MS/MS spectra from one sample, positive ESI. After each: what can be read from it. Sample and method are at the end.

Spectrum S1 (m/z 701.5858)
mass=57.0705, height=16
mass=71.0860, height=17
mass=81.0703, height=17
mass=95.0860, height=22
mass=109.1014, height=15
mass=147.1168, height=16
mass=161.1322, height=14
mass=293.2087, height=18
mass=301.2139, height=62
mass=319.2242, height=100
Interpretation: Low-mass fragments fit 109.1014 C8H13+, 95.0860 C7H11+, 81.0703 C6H9+, 71.0860 C5H11+, 57.0705 C4H9+. RT 616 s.

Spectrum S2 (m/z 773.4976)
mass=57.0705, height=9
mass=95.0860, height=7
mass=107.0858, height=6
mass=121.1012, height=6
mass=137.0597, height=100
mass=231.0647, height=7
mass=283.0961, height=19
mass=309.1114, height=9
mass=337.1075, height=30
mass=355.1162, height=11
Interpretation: Low-mass fragments fit 107.0858 C8H11+, 95.0860 C7H11+, 57.0705 C4H9+. RT 610 s.

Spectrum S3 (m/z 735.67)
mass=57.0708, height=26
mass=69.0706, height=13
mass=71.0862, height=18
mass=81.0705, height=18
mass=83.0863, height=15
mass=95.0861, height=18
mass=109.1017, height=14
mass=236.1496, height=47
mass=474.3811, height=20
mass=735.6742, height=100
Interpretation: Low-mass fragments fit 109.1017 C8H13+, 95.0861 C7H11+, 83.0863 C6H11+, 81.0705 C6H9+, 71.0862 C5H11+, 69.0706 C5H9+, 57.0708 C4H9+. RT 617 s.

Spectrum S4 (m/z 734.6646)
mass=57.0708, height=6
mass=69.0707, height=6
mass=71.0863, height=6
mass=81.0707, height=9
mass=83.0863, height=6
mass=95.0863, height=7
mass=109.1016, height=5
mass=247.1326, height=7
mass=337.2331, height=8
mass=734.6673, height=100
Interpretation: Low-mass fragments fit 109.1016 C8H13+, 95.0863 C7H11+, 83.0863 C6H11+, 81.0707 C6H9+, 71.0863 C5H11+, 69.0707 C5H9+, 57.0708 C4H9+. RT 617 s.

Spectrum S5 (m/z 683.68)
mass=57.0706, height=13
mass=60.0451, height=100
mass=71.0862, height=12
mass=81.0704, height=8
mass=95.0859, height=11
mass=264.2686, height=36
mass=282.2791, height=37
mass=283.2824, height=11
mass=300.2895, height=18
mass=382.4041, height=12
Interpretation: Low-mass fragments fit 95.0859 C7H11+, 81.0704 C6H9+, 71.0862 C5H11+, 60.0451 C2H6NO+, 57.0706 C4H9+. RT 605 s.

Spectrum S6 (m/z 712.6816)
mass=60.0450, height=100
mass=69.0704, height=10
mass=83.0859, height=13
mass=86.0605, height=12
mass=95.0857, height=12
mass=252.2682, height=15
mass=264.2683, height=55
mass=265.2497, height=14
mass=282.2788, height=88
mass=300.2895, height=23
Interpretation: Low-mass fragments fit 95.0857 C7H11+, 86.0605 C4H8NO+, 83.0859 C6H11+, 69.0704 C5H9+, 60.0450 C2H6NO+. RT 621 s.

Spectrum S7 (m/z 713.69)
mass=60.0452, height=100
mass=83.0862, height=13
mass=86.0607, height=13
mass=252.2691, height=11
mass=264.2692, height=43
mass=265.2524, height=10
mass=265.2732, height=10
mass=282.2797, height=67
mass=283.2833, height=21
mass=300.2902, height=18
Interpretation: Low-mass fragments fit 86.0607 C4H8NO+, 83.0862 C6H11+, 60.0452 C2H6NO+. RT 617 s.

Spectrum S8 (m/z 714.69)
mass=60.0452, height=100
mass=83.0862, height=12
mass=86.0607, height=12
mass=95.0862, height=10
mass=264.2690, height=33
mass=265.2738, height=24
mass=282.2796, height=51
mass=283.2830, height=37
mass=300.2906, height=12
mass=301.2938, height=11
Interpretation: Likely the lipid Cer 44:0;O4 (C44H89NO5, [M+H]+). What was isolated is the M+2 isotope of that ion. Estimated probability 0.77. RT 618 s.

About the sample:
Source: Euphorbiaceae
Acquired on: Q-Exactive Plus
Preparation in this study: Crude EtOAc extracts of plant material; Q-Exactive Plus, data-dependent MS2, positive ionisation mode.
Material: plant crude extract
Method: Q-Exactive Plus, ddMS2, positive mode
Setting: New Caledonia
Extract: ethyl acetate
Dataset: New Caledonian Euphorbiaceae part1
Tags: euphorbiaceae, new-caledonia
